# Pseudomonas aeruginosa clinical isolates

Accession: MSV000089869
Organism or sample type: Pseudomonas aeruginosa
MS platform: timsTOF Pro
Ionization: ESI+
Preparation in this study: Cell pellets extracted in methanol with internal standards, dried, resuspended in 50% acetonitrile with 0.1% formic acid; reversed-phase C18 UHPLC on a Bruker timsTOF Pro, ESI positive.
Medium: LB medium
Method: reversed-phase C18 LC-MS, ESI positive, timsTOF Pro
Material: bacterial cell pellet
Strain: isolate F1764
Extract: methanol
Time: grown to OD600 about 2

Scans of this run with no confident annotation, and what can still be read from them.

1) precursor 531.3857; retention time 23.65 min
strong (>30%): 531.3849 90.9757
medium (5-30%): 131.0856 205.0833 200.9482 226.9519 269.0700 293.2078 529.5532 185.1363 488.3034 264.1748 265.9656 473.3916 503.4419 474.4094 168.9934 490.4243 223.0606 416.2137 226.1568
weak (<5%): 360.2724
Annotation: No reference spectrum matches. No confident formula. By mass alone: 131.0856 C10H11+.

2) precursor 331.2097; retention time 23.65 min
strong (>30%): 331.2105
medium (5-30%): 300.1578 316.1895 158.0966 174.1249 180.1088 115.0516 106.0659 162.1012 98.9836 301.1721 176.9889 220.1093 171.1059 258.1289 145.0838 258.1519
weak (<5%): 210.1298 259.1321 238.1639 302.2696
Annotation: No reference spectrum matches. No confident formula. By mass alone: 106.0659 C7H8N+.

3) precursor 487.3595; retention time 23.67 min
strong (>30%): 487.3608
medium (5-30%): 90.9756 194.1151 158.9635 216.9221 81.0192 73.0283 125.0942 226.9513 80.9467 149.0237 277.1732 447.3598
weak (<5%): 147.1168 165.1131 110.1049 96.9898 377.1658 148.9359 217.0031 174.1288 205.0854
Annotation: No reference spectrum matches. No confident formula. By mass alone: 174.1288 C12H16N+, 147.1168 C11H15+, 73.0283 C3H5O2+.

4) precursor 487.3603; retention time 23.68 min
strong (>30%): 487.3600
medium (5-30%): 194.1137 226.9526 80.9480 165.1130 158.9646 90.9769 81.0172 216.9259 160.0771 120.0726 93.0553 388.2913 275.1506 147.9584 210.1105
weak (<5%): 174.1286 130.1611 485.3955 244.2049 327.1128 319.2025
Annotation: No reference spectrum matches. No confident formula. By mass alone: 174.1286 C12H16N+, 93.0553 C3H9O3+.

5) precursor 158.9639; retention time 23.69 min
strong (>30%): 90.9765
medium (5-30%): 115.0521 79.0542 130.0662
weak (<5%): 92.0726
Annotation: Likely inorganic or metal-containing ion. Estimated probability 0.80.

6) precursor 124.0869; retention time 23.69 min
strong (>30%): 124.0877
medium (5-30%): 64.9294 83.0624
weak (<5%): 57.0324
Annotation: Composition C6H10N3+; not identified further. This scan alone may not settle the call.

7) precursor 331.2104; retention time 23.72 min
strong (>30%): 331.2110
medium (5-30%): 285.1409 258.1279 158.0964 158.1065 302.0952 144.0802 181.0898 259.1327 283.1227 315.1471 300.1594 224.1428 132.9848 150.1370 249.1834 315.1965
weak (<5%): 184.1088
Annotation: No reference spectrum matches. No confident formula. By mass alone: 144.0802 C10H10N+.

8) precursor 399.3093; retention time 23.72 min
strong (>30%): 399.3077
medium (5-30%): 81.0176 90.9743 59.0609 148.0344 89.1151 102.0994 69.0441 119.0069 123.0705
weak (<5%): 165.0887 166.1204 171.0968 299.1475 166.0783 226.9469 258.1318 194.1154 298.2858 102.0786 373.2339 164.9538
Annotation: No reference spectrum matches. No confident formula. By mass alone: 69.0441 C3H5N2+, 59.0609 C2H7N2+.

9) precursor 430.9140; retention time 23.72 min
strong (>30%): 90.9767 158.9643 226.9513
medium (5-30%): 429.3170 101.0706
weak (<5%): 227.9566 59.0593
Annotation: Likely salt cluster ion: C6H6O12Na7+. Estimated probability 0.84.

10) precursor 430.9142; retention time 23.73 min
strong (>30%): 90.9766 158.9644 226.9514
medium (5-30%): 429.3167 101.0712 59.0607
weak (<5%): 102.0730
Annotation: Likely salt cluster ion: C6H6O12Na7+. Estimated probability 0.84.

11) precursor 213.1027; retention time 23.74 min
strong (>30%): 213.1023 [C13H13N2O+ (precursor)] 169.0763 [C11H9N2+ (loss of C2H4O)] 170.0827 198.0790 [C12H10N2O+•]
medium (5-30%): 144.0842 199.0806 171.0872 128.0530 115.0513
weak (<5%): 77.0395 [C6H5+] 166.0660 [C12H8N+ (loss of CH5NO)] 170.1054 93.0552 98.0952 142.0630 120.0801 [C8H10N+ (loss of C5H3NO)] 144.0670 185.1045 118.0665 145.0708 139.0770 127.0293
Annotation: Ion C13H13N2O+, likely [M+H]+ of C13H12N2O; structure open. This scan alone may not settle the call. Estimated probability 0.83.
Chance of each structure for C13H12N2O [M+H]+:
0.32 Harmine, COc1ccc2c(c1)[nH]c1c(C)nccc12
0.14 6-Methoxyharman, COc1ccc2[nH]c3c(C)nccc3c2c1
0.04 7-methoxy-1-methyl-2H-pyrido[3,4-b]indole, COc1ccc2c3cc[nH]c(C)c-3nc2c1
0.50 something else

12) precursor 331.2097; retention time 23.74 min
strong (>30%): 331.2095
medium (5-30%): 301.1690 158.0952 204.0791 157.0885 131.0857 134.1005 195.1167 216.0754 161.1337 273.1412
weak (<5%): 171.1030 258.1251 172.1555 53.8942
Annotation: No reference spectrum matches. No confident formula. By mass alone: 172.1555 C7H18N5+, 131.0857 C10H11+.

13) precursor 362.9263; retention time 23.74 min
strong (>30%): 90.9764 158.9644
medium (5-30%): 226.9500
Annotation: Likely salt cluster ion: C5H5O10Na6+. Estimated probability 0.94.

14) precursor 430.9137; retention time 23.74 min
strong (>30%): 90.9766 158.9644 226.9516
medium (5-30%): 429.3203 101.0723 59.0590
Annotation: Likely salt cluster ion: C6H6O12Na7+. Estimated probability 0.84.

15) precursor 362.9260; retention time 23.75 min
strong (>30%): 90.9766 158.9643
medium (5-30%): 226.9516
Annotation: Likely salt cluster ion: C5H5O10Na6+. Estimated probability 0.94.

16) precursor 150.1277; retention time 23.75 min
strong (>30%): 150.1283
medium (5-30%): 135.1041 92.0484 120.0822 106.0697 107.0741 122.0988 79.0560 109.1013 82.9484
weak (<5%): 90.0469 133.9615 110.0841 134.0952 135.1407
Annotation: Composition C10H16N+; not identified further.

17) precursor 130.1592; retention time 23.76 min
strong (>30%): 88.1111 [C5H14N+ (loss of C3H6)] 130.1592 [C8H20N+ (precursor)] 46.0637
medium (5-30%): 59.0599 60.0444 90.0126 83.0597 84.0628
Annotation: Composition C8H20N+; not identified further. Class: Organonitrogen compounds. This scan alone may not settle the call. Estimated probability 0.94.

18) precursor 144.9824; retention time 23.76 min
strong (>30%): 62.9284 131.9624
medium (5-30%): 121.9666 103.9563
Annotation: Likely inorganic or metal-containing ion. Estimated probability 0.80.

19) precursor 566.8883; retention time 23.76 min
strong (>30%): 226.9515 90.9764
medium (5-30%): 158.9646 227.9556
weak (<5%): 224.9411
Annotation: Likely inorganic or metal-containing ion. Estimated probability 0.80.

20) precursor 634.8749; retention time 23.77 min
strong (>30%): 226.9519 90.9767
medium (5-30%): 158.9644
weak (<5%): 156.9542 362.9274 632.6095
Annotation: Likely inorganic or metal-containing ion. Estimated probability 0.80.

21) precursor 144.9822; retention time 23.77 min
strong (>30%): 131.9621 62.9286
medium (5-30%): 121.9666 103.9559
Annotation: Likely inorganic or metal-containing ion. Estimated probability 0.80.

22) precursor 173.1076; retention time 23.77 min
strong (>30%): 173.1071 [C11H13N2+ (precursor)]
medium (5-30%): 77.0372 144.0681 [C9H8N2+•] 117.0567 [C8H7N+•] 104.0496 [C7H6N+ (loss of C4H7N)]
weak (<5%): 144.0810 [C10H10N+ (loss of CH3N)] 105.0452 [C6H5N2+ (loss of C5H8)] 106.0646 [C7H8N+ (loss of C4H5N)] 115.0552 [C9H7+ (loss of C2H6N2)] 65.0394 [C5H5+] 109.1008 118.0662 [C8H8N+ (loss of C3H5N)] 171.0898 91.0548 [C7H7+ (loss of C4H6N2)] 98.0535 128.0488 [C9H6N+ (loss of C2H7N)] 67.0544 [C5H7+] 79.0516 91.0442 103.0556 131.0691
Annotation: Composition C11H13N2+; not identified further. Estimated probability 0.90.
